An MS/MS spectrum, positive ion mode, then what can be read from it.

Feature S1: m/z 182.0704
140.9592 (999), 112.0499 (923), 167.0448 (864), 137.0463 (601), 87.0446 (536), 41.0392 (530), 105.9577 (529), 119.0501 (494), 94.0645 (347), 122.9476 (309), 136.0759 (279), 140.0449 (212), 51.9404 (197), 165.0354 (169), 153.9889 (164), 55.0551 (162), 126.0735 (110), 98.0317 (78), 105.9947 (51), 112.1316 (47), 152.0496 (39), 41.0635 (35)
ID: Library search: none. No formula scored well. Small ions: 87.0446 C4H7O2+, 41.0392 C3H5+. Retention time: 173 s.

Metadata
Organism: Homo sapiens
MS platform: 6545 Q-TOF LC/MS
Study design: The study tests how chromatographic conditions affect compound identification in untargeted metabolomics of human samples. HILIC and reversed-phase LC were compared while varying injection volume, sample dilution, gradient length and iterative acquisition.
Method: reversed-phase LC
Dose: 5 uL injection
Study: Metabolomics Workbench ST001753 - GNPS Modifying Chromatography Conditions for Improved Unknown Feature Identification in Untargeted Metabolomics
Tags: GNPS
Repository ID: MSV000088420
